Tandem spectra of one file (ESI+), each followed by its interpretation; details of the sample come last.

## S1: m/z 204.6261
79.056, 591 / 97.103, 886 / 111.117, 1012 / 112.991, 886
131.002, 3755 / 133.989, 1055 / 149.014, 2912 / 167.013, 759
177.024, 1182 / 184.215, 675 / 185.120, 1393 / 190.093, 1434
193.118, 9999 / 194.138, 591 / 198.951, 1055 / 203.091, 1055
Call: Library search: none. No formula scored well. Retention time: 508 s.

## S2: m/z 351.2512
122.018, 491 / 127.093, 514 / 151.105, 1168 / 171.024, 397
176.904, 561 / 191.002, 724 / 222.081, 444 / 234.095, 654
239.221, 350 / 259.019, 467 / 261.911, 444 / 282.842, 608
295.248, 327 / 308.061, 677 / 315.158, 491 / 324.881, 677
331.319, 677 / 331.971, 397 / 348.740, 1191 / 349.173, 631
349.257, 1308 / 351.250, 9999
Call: Composition C19H36NaO4+; not identified further. This ion alone may not settle the call. Retention time: 509 s.

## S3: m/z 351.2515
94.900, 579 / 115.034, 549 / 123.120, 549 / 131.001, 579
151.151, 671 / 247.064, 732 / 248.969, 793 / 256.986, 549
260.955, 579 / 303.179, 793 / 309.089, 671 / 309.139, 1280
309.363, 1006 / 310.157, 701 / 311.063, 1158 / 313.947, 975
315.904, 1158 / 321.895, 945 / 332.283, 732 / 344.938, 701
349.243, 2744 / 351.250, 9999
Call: Composition C19H36NaO4+; not identified further. This ion alone may not settle the call. Retention time: 510 s.

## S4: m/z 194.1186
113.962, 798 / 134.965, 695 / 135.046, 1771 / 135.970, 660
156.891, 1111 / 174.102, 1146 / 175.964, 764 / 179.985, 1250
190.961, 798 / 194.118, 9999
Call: Ion formula probably C11H16NO2+. This scan alone may not settle the call. Retention time: 512 s.

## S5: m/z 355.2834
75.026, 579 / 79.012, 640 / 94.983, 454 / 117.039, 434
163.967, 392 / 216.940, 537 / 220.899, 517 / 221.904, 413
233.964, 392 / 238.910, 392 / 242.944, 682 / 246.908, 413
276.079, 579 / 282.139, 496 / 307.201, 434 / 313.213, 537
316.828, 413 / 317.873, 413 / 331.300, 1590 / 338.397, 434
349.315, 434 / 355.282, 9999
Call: Ion formula probably C21H39O4+. This scan alone may not settle the call. Retention time: 516 s.

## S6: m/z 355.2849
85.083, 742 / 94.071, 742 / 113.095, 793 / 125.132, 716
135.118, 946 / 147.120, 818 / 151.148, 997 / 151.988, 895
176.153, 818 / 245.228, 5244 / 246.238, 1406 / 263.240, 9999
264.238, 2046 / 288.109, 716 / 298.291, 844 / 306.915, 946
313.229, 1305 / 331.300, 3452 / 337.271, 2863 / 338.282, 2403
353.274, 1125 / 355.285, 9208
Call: Composition C21H39O4+; not identified further. This scan alone may not settle the call. Retention time: 521 s.

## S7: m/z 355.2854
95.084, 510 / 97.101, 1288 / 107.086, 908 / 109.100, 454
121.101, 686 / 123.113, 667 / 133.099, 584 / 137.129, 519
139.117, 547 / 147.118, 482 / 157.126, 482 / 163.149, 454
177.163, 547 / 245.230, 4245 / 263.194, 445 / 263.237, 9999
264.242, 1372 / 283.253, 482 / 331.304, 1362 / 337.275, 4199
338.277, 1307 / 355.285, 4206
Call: Probably MG 18:2, C21H38O4, as [M+H]+. (p = 0.88). Retention time: 523 s.
Assigned peaks: 95.084 C7H11+; 97.101 C7H13+; 107.086 C8H11+; 121.101 C9H13+; 147.118 C11H15+; 163.149 C12H19+; 177.163 C13H21+; 263.237 C18H31O+ (C3H8O3 lost); 337.275 C21H37O3+ (H2O lost); 355.285 precursor

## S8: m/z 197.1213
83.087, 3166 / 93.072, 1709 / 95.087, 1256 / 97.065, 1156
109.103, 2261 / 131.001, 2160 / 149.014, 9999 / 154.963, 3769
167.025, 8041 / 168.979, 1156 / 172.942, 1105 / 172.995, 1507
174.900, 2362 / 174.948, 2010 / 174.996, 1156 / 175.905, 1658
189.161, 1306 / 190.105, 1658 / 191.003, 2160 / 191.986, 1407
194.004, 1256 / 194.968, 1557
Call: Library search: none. No formula scored well. Retention time: 523 s.

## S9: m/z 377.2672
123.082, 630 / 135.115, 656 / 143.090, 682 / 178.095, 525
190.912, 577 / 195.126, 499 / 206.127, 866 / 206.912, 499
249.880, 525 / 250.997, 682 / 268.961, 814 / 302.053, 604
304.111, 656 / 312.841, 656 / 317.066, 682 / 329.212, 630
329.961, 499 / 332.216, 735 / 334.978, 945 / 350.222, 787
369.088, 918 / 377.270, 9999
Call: Ion formula probably C21H38NaO4+. Retention time: 524 s.

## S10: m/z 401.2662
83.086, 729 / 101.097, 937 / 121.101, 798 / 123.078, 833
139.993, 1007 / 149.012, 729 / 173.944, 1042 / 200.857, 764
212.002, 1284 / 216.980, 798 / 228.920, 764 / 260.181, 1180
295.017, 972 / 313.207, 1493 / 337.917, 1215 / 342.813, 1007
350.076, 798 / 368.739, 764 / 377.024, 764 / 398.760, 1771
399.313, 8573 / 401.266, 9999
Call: Ion formula probably C23H38NaO4+. This ion alone may not settle the call. Much of the strong signal is not assigned to this ion. Retention time: 526 s.

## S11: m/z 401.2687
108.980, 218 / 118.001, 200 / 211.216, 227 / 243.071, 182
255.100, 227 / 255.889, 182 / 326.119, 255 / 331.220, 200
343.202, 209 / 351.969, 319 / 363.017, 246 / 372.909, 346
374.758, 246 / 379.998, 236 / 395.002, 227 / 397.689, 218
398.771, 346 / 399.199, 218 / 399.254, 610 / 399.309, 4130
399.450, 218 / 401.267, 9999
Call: Ion formula probably C23H38NaO4+. This ion alone may not settle the call. Retention time: 527 s.

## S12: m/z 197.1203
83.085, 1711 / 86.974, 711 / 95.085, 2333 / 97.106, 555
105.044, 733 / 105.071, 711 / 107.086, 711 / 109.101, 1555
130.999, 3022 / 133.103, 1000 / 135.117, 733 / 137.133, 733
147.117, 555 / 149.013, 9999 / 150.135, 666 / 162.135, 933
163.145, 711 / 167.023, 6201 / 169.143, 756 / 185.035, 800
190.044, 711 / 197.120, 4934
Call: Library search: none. No formula scored well. Retention time: 528 s.

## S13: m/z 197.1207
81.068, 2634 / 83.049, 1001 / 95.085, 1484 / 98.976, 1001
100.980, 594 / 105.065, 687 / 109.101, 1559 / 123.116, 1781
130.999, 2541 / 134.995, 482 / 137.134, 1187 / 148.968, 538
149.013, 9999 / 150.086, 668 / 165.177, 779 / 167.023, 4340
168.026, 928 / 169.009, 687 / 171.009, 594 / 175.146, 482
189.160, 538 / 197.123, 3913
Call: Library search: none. No formula scored well. Retention time: 531 s.

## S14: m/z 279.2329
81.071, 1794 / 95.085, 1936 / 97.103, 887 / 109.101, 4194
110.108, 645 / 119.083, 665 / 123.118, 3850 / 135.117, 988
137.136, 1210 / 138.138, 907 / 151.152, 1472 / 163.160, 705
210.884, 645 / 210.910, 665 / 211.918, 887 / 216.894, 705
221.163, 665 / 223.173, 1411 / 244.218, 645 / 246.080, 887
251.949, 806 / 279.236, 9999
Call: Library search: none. Tentative formulas, best first: C18H31O2+ (37% of fragment height). Retention time: 534 s.

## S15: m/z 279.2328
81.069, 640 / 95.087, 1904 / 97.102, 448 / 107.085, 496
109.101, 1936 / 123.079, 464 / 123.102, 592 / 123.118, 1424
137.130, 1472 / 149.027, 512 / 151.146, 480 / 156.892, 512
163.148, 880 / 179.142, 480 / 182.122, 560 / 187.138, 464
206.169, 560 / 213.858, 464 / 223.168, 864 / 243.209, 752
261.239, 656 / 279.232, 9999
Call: Composition C18H31O2+; not identified further. Retention time: 535 s.

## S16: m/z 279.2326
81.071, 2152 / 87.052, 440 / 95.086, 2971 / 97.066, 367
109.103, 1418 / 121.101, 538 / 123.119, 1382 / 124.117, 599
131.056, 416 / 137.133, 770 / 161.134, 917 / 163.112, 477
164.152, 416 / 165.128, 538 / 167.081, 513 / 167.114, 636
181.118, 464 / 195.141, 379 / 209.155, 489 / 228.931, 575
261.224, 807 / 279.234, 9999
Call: Composition C18H31O2+; not identified further. This scan alone may not settle the call. Retention time: 536 s.

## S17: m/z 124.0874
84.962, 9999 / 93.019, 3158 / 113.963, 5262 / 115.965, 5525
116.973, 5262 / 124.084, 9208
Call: Ion formula probably C6H10N3+. Retention time: 550 s.

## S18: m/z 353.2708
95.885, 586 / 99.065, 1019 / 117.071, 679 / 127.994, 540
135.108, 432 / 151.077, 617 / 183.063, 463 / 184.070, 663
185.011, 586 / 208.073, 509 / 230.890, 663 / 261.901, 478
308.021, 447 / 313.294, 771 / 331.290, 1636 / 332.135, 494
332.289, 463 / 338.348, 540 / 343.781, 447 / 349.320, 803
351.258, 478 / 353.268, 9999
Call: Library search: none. No formula scored well. Retention time: 555 s.

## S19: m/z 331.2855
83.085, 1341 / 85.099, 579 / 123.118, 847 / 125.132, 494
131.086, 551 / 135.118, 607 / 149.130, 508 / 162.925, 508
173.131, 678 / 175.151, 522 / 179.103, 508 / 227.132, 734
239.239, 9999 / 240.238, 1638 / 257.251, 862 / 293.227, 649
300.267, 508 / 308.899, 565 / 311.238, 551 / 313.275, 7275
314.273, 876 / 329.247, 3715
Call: Tentatively the lipid MG 16:0 (C19H38O4, [M+H]+). This scan alone may not settle the call. (p = 0.54). Retention time: 558 s.
Assigned peaks: 83.085 C6H11+; 123.118 C9H15+; 125.132 C9H17+; 131.086 C10H11+; 135.118 C10H15+; 239.239 C16H31O+ (C3H8O3 lost); 313.275 C19H37O3+ (H2O lost)

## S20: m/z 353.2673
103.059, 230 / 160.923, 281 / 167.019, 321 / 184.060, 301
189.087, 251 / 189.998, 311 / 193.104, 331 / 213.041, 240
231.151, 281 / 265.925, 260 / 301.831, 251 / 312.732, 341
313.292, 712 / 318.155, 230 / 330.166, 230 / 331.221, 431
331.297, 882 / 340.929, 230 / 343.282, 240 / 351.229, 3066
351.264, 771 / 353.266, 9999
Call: Composition C19H38NaO4+; not identified further. This ion alone may not settle the call. Retention time: 558 s.

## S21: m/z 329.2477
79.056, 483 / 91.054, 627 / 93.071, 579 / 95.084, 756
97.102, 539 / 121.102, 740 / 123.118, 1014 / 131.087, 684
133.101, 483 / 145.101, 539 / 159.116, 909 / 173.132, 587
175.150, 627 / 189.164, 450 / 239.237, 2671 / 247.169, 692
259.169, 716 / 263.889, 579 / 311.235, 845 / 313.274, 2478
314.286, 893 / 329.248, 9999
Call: Ion formula probably C22H33O2+. Retention time: 559 s.

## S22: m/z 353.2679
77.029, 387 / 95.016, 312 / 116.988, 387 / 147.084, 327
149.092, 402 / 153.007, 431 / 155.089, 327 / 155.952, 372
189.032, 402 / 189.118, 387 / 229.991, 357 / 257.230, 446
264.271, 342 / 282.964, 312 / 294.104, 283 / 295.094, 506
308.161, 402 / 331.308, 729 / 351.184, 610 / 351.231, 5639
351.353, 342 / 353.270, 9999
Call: Composition C19H38NaO4+; not identified further. This ion alone may not settle the call. Retention time: 559 s.

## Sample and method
Source: Mus musculus
Acquired on: maXis
Preparation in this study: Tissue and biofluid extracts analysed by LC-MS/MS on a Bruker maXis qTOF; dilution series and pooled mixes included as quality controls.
Run details: material: small intestine
Study: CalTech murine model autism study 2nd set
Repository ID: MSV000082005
